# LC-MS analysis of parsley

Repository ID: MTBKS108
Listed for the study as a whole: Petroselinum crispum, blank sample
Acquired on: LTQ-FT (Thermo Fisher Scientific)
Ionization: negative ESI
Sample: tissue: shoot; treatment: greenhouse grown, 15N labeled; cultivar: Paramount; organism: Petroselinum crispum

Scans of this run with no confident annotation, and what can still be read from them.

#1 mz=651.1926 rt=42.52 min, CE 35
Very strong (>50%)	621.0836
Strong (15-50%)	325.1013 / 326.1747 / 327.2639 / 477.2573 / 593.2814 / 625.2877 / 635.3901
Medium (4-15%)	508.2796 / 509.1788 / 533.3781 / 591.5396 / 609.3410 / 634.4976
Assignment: Ion formula probably C30H35O16-. Some main peaks are unassigned, so the spectrum may be mixed.

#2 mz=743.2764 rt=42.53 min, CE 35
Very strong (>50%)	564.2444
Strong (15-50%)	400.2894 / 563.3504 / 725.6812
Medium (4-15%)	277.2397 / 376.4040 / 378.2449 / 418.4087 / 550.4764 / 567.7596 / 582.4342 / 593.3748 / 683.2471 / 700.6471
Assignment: Ion formula probably C34H47O18-. Some main peaks are unassigned, so the spectrum may be mixed.

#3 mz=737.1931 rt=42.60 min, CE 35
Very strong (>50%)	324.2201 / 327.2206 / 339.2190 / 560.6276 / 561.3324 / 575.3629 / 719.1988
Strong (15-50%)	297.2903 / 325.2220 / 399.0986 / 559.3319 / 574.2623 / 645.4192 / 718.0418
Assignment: Ion formula probably C33H37O19-. Some main peaks are unassigned, so the spectrum may be mixed.

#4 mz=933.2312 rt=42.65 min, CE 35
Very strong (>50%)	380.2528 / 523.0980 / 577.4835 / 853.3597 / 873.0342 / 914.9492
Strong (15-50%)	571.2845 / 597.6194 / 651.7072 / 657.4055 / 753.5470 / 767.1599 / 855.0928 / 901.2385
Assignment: Assigned ions: 767.1599 C40H31O16-, 523.0980 C12H27O22-. Ion formula probably C42H45O24-. Some main peaks are unassigned, so the spectrum may be mixed.

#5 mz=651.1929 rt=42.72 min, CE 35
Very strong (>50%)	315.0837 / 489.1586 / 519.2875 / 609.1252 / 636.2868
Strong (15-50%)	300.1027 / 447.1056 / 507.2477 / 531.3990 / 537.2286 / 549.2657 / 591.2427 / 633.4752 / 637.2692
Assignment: Ion formula probably C30H35O16-. A better scan would help confirm this. Some main peaks are unassigned, so the spectrum may be mixed.

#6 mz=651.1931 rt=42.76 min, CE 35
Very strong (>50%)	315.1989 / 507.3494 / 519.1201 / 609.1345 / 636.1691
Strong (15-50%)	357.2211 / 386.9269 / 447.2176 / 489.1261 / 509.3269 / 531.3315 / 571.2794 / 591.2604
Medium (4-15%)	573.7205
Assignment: Ion formula probably C30H35O16-. A better scan would help confirm this. Some main peaks are unassigned, so the spectrum may be mixed.

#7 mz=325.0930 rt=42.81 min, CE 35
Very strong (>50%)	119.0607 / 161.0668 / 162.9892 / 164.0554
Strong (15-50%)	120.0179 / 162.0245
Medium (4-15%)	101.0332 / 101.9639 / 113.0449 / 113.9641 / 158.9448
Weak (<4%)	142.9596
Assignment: Ion formula probably C15H17O8-. Another ion of the same compound would help confirm this.

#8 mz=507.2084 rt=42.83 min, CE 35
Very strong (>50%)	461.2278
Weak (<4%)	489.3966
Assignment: Ion formula probably C22H35O13-. A better scan would help confirm this. Some main peaks are unassigned, so the spectrum may be mixed.

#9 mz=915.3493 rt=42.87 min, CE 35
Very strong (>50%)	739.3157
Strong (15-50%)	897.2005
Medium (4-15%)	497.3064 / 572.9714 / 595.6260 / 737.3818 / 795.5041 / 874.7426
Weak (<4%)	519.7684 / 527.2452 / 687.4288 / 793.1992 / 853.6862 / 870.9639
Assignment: Mass differences fit C6H8O6 to 739.3157. Fragments: 739.3157 C36H51O16-, 497.3064 C34H41O3-. Ion formula probably C42H59O22-. (p = 0.60)

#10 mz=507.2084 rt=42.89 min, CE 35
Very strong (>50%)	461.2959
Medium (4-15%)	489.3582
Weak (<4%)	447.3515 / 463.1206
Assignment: Ion formula probably C22H35O13-. A better scan would help confirm this. Some main peaks are unassigned, so the spectrum may be mixed.

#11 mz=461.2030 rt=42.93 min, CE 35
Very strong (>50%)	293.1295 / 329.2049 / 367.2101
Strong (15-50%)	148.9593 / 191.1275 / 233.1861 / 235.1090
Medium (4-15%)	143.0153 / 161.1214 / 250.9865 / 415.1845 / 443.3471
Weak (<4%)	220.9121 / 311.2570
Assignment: Ion formula probably C21H33O11-. Another ion of the same compound would help confirm this. Some main peaks are unassigned, so the spectrum may be mixed.

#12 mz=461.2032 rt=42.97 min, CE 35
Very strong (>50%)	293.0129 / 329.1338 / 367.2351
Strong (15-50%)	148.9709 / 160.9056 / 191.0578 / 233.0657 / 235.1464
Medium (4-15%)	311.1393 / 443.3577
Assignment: The ion is C21H33O11-. Another ion of the same compound would help confirm this. Some main peaks are unassigned, so the spectrum may be mixed.

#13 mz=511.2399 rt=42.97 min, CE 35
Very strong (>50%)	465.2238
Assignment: The ion is C22H39O13-. A better scan would help confirm this. Some main peaks are unassigned, so the spectrum may be mixed.

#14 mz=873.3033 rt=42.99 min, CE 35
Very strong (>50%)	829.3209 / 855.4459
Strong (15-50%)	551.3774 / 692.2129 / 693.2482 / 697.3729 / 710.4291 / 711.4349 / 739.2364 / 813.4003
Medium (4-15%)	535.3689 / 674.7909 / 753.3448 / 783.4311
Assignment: Ion formula probably C39H53O22-. A better scan would help confirm this. Some main peaks are unassigned, so the spectrum may be mixed.

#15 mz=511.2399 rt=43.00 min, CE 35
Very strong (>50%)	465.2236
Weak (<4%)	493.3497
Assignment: The ion is C22H39O13-. A better scan would help confirm this. Some main peaks are unassigned, so the spectrum may be mixed.

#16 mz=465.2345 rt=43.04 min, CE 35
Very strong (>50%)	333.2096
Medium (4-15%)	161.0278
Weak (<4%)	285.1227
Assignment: Ion formula probably C21H37O11-. Another ion of the same compound would help confirm this.

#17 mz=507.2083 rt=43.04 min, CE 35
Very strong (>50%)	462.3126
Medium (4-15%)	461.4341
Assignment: The ion is C22H35O13-. A better scan would help confirm this. Some main peaks are unassigned, so the spectrum may be mixed.

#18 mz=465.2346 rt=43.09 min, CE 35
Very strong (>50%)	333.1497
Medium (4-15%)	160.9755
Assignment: The ion is C21H37O11-. Another ion of the same compound would help confirm this. Some main peaks are unassigned, so the spectrum may be mixed.

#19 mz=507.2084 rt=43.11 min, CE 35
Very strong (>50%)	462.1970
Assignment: The ion is C22H35O13-. A better scan would help confirm this. Some main peaks are unassigned, so the spectrum may be mixed.

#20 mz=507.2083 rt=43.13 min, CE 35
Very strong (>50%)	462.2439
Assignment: The ion is C22H35O13-. A better scan would help confirm this. Some main peaks are unassigned, so the spectrum may be mixed.

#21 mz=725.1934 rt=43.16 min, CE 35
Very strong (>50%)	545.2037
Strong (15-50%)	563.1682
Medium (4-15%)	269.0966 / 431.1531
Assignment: Ion formula probably C32H37O19-. A better scan would help confirm this. (p = 0.89)

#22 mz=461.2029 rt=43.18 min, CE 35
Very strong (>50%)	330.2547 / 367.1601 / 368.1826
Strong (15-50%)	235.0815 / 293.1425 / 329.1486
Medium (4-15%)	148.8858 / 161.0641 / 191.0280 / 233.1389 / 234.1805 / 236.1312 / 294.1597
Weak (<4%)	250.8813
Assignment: Ion formula probably C21H33O11-. Another ion of the same compound would help confirm this. (p = 0.86)

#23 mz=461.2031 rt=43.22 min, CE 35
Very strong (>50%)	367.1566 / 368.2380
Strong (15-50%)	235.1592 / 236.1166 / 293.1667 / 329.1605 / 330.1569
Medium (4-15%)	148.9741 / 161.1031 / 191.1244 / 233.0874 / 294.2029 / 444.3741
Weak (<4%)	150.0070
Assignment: Mass differences fit C5H8O4 to 329.1605. Ion formula probably C21H33O11-. Another ion of the same compound would help confirm this. Some main peaks are unassigned, so the spectrum may be mixed.

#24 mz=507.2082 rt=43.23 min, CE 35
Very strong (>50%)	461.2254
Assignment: Ion formula probably C22H35O13-. A better scan would help confirm this. Some main peaks are unassigned, so the spectrum may be mixed.

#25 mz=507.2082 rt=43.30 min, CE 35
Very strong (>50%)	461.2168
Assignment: Ion formula probably C22H35O13-. A better scan would help confirm this. Some main peaks are unassigned, so the spectrum may be mixed.

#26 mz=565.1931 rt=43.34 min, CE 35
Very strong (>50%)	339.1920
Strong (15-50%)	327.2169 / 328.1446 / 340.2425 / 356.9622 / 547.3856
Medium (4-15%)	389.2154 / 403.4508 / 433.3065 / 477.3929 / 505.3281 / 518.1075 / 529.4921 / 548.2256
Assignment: Ion formula probably C27H33O13-. Some main peaks are unassigned, so the spectrum may be mixed.

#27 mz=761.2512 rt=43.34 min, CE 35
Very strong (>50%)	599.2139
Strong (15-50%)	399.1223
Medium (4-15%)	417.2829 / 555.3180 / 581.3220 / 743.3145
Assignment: Ion formula probably C33H45O20-. A better scan would help confirm this. (p = 0.77)

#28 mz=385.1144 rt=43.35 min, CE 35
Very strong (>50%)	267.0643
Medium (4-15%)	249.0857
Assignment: Ion formula probably C17H21O10-. A better scan would help confirm this.

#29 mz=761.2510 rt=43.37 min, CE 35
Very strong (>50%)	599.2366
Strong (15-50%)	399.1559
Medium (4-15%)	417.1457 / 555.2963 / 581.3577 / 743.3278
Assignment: The ion is C33H45O20-. A better scan would help confirm this. (p = 0.94)
